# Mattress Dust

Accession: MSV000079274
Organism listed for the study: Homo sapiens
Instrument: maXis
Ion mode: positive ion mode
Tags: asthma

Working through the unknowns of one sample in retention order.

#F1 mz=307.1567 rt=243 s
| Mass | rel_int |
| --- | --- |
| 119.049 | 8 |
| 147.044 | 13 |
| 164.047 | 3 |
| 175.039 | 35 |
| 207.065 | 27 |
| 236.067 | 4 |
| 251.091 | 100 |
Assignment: Formula candidates: C17H23O5+ 0.27.

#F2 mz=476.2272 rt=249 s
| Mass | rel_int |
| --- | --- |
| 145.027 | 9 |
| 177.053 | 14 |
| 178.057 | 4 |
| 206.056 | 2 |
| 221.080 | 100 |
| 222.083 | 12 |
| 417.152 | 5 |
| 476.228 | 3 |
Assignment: Best ion formula, uncertain: C25H34NO8+.
Peak formulas, by exact mass: 145.027: C9H5O2+; 177.053: C10H9O3+; 221.080: C12H13O4+; 417.152: C22H25O8+ (loss of C3H9N); 476.228: C25H34NO8+ (precursor)

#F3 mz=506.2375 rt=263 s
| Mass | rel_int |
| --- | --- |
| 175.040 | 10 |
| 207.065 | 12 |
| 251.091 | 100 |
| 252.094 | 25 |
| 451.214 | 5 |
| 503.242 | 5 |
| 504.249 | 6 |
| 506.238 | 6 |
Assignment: Best ion formula, uncertain: C26H36NO9+.
Peak formulas, by exact mass: 175.040: C10H7O3+; 207.065: C11H11O4+; 251.091: C13H15O5+; 506.238: C26H36NO9+ (precursor)

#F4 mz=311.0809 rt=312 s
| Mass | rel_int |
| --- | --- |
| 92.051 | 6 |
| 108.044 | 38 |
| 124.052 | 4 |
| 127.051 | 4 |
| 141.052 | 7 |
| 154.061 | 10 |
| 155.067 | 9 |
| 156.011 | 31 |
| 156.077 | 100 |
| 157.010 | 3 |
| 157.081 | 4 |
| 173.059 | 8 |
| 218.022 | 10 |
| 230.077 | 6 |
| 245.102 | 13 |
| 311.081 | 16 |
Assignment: [M+H]+ of C12H14N4O4S, probably Sulfadimethoxine, COc1cc(NS(=O)(=O)c2ccc(N)cc2)nc(OC)n1. Likely class: Benzene and substituted derivatives.
Peak formulas, by exact mass: 92.051: C6H6N+ from *c1ccc(N)cc1; 108.044: C6H6NO+; 154.061: C6H8N3O2+ from *Nc1cc(OC)nc(OC)n1; 156.011: C6H6NO2S+ from *S(=O)(=O)c1ccc(N)cc1; 156.077: C6H10N3O2+ from *Nc1cc(OC)nc(OC)n1; 245.102: C12H13N4O2+ (loss of H2O2S); 311.081: C12H15N4O4S+ (precursor)
Structure candidates for C12H14N4O4S [M+H]+, most likely first: Sulfadimethoxine, COc1cc(NS(=O)(=O)c2ccc(N)cc2)nc(OC)n1: 0.79; sulphamoprine, COc1cc(OC)nc(NS(=O)(=O)c2ccc(N)cc2)n1: 0.09; Sulfadoxine, COc1ncnc(NS(=O)(=O)c2ccc(N)cc2)c1OC: 0.05; none of these: 0.07

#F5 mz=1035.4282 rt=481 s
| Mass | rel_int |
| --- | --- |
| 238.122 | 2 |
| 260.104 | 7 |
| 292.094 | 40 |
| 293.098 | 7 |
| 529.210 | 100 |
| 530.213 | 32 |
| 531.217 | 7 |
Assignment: The ion is C64H60N4NaO8+. Some main peaks are unassigned, so the spectrum may be mixed.

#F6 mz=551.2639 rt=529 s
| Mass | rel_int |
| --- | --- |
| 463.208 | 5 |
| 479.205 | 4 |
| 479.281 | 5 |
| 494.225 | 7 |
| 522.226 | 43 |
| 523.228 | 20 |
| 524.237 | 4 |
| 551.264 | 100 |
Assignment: C33H35N4O4+; most likely C33H34N4O4 as [M+H]+. No structure assigned. Likely class: Tetrapyrroles and derivatives.
Peak formulas, by exact mass: 463.208: C29H27N4O2+ (loss of C4H8O2); 479.205: C29H27N4O3+ (loss of C4H8O); 479.281: C31H35N4O+ (loss of C2O3); 551.264: C33H35N4O4+ (precursor)
Structure candidates for C33H34N4O4 [M+H]+, most likely first: CCCC1=C(C)c2cc3nc(cc4[nH]c(cc5[nH]c6c(c1n2)C(=O)OC(=O)c6c5C)C(CC)C4C)C(C(C)=O)=C3C: 0.20; CCC1=C(C)C2=NC1=CC1=NC3=C(C(=O)OC(=O)C3=C1C)C1=NC(=CC3=NC(=C2)C(CC)=C3C)C(C)C1CCCO (in silico): 0.05; none of these: 0.75

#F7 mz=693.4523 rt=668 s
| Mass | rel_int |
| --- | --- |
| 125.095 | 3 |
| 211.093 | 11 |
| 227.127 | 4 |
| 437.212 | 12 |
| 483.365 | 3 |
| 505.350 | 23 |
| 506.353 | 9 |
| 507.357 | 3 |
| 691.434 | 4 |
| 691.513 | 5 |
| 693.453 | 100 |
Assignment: Best ion formula, uncertain: C37H66NaO10+.
Peak formulas, by exact mass: 211.093: C9H16NaO4+; 437.212: C21H34NaO8+; 693.453: C37H66NaO10+ (precursor)

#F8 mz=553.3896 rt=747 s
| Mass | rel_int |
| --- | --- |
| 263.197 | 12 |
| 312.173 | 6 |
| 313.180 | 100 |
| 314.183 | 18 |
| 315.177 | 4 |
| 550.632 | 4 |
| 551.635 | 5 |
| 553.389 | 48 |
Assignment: C30H58NaO5S+; most likely C30H58O5S as [M+Na]+. No structure assigned.
Peak formulas, by exact mass: 263.197: C15H28NaO2+; 553.389: C30H58NaO5S+ (precursor)
Structure candidates for C30H58O5S [M+Na]+, most likely first: Didodecyl 3,3'-sulphinylbispropionate, CCCCCCCCCCCCOC(=O)CC[S+]([O-])CCC(=O)OCCCCCCCCCCCC: 0.37; none of these: 0.63

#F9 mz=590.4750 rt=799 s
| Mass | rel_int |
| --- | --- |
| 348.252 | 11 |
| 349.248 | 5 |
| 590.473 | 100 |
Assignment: C34H65NNaO5+; most likely C34H65NO5 as [M+Na]+. No structure assigned. Likely class: Carboxylic acids and derivatives.
Peak formulas, by exact mass: 348.252: C19H35NNaO3+; 590.473: C34H65NNaO5+ (precursor)
Structure candidates for C34H65NO5 [M+Na]+, most likely first: CC(C)CCCCCCCCCCCC(=O)OC(CCCCCCCCCCCC(C)C)CC(=O)NCC(=O)O: 0.49; NAGly 15:0/17:0, CCCCCCCCCCCCCCC(=O)OC(CCCCCCCC)CCCCCCCC(=O)NCC(=O)O: 0.16; CCCCCCCCCCCCCCC(CC(=O)NCC(=O)O)OC(=O)CCCCCCCCCCCC(C)C: 0.05; none of these: 0.30

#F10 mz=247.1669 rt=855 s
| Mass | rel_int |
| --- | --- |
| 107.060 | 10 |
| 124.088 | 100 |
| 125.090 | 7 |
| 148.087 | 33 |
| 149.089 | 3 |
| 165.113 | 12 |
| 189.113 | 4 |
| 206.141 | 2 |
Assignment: Best ion formula, uncertain: C12H19N6+.
Peak formulas, by exact mass: 107.060: C6H7N2+ (loss of C6H12N4); 124.088: C6H10N3+ (loss of C6H9N3); 148.087: C8H10N3+ (loss of C4H9N3); 165.113: C8H13N4+ (loss of C4H6N2); 189.113: C10H13N4+ (loss of C2H6N2)
